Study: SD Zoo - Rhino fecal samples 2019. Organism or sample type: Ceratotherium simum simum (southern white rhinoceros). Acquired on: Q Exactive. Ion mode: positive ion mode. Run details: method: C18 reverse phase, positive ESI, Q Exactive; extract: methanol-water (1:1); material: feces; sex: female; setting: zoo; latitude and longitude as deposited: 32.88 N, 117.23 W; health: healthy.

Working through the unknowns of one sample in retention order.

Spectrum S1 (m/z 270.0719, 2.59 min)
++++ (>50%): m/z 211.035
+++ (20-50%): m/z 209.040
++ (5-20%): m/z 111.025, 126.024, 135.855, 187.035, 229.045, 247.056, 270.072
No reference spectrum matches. Tentative formulas, best first: C10H12N3O6+ (score 0.22, explains 40%); C13H17ClNOS+ (score 0.09, explains 48%).

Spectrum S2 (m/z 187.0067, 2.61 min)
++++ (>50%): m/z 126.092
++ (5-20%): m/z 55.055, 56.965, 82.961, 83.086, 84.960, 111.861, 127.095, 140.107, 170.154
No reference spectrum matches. No formula scored well.

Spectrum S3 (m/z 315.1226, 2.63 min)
++++ (>50%): m/z 123.044 [C7H7O2+], 149.060 [C9H9O2+], 205.086 [C12H13O3+], 279.102 [C18H15O3+], 297.112 [C18H17O4+]
+++ (20-50%): m/z 145.065 [C10H9O+], 187.075 [C12H11O2+]
++ (5-20%): m/z 107.049 [C7H7O+], 124.047, 150.064, 161.060 [C10H9O2+], 179.071 [C10H11O3+], 209.096 [C15H13O+], 223.029, 237.091 [C16H13O2+], 251.107 [C17H15O2+], 261.089, 280.105, 298.114
+ (<5%): m/z 84.953, 101.060 [C5H9O2+], 121.065 [C8H9O+]
Tentatively 5-Hydroxyenterolactone, O=C1OCC(Cc2cccc(O)c2)C1Cc1cc(O)cc(O)c1 or a related isomer (C18H18O5, [M+H]+). Estimated probability 0.50.
Ranked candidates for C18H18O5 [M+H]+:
  4-Hydroxyenterolactone, O=C1OCC(Cc2cccc(O)c2)C1Cc1ccc(O)c(O)c1 (0.14)
  4'-Hydroxyenterolactone, O=C1OCC(Cc2ccc(O)c(O)c2)C1Cc1cccc(O)c1 (0.11)
  5-Hydroxyenterolactone, O=C1OCC(Cc2cccc(O)c2)C1Cc1cc(O)cc(O)c1 (0.05)
  2'-Hydroxyenterolactone, O=C1OCC(Cc2cccc(O)c2O)C1Cc1cccc(O)c1 (0.05)
  2-Hydroxyenterolactone, O=C1OCC(Cc2cccc(O)c2)C1Cc1cccc(O)c1O (0.04)
  not listed (0.61)

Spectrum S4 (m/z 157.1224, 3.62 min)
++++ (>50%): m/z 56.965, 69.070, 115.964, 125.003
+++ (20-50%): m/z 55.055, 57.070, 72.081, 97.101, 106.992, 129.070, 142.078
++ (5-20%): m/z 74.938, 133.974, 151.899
C9H17O2+; most likely C9H16O2 as [M+H]+. No structure assigned.

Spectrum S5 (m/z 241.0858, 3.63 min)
++++ (>50%): m/z 147.044 [C9H7O2+], 199.075 [C13H11O2+], 241.087 [C15H13O3+ (precursor)]
+++ (20-50%): m/z 119.049 [C8H7O+], 213.091 [C14H13O2+]
++ (5-20%): m/z 148.048, 195.080 [C14H11O+], 200.079
+ (<5%): m/z 53.065
C15H13O3+; most likely C15H12O3 as [M+H]+. No structure assigned. Estimated probability 0.78.
Ranked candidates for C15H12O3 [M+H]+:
  2,3-bis(4-hydroxyphenyl)prop-2-enal, O=CC(=Cc1ccc(O)cc1)c1ccc(O)cc1 (0.06)
  3,3-bis(4-hydroxyphenyl)prop-2-enal, O=CC=C(c1ccc(O)cc1)c1ccc(O)cc1 (0.03)
  3-(4-hydroxyphenyl)-1H-isochromen-7-ol, Oc1ccc(C2=Cc3ccc(O)cc3CO2)cc1 (0.03)
  not listed (0.88)

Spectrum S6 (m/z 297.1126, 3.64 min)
++++ (>50%): m/z 133.065 [C9H9O+]
+++ (20-50%): m/z 297.112 [C18H17O4+ (precursor)]
++ (5-20%): m/z 109.102, 149.060 [C9H9O2+], 165.055 [C9H9O3+], 188.171, 216.202, 271.064, 279.102 [C18H15O3+], 289.076
Composition C18H17O4+; not identified further. Estimated probability 1.00.
Ranked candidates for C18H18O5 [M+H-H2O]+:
  4-Hydroxyenterolactone, O=C1OCC(Cc2cccc(O)c2)C1Cc1ccc(O)c(O)c1 (0.24)
  5-Hydroxyenterolactone, O=C1OCC(Cc2cccc(O)c2)C1Cc1cc(O)cc(O)c1 (0.20)
  6-Hydroxyenterolactone, O=C1OCC(Cc2cccc(O)c2)C1Cc1cc(O)ccc1O (0.09)
  2-Hydroxyenterolactone, O=C1OCC(Cc2cccc(O)c2)C1Cc1cccc(O)c1O (0.04)
  not listed (0.43)

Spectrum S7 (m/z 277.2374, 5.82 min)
++++ (>50%): m/z 89.060
+++ (20-50%): m/z 57.070 [C4H9+], 71.086 [C5H11+], 85.101 [C6H13+]
++ (5-20%): m/z 93.070 [C7H9+], 107.086 [C8H11+], 121.101 [C9H13+], 133.086, 135.117 [C10H15+], 137.060, 151.097 [C6H15O4+]
+ (<5%): m/z 55.055, 69.070, 79.054, 83.086, 90.063, 95.086, 107.070 [C4H11O3+], 119.086, 132.093, 212.946
[M+H]+ of C15H32O4; best candidate, uncertain: 2-[2-(2-nonoxyethoxy)ethoxy]ethanol, CCCCCCCCCOCCOCCOCCO. Class: Organooxygen compounds. Estimated probability 0.62.
Ranked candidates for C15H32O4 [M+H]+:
  2-[2-(2-nonoxyethoxy)ethoxy]ethanol, CCCCCCCCCOCCOCCOCCO (0.62)
  not listed (0.38)

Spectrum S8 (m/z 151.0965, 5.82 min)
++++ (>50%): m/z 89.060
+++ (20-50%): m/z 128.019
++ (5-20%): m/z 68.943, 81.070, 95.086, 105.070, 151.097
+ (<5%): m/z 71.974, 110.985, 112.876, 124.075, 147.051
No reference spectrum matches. Tentative formulas, best first: C6H15O4+ (score 0.61, explains 36%). Top candidate: [M+H]+ of C6H14O4. By mass alone: 89.060 C4H9O2+. Commonly read as 89.060 (polyethylene glycol unit), though other structures fit.

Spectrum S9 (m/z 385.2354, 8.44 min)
++++ (>50%): m/z 385.235 [C22H34NaO4+ (precursor)]
+++ (20-50%): m/z 123.042 [C5H8NaO2+]
++ (5-20%): m/z 123.893, 137.058 [C6H10NaO2+], 237.110 [C11H18NaO4+], 271.333
Ion formula probably C22H34NaO4+. Estimated probability 0.75.

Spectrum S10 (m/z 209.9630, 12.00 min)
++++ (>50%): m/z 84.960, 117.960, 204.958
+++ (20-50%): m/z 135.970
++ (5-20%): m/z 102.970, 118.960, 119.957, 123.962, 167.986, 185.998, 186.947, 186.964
Reads as inorganic or metal-containing ion. Estimated probability 0.80.

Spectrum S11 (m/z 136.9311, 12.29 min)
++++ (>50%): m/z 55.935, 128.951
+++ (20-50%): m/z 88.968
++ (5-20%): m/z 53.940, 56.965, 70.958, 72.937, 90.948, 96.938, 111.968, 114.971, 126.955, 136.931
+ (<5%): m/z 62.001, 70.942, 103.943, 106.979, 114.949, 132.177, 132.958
Reads as inorganic or metal-containing ion. Estimated probability 0.80.
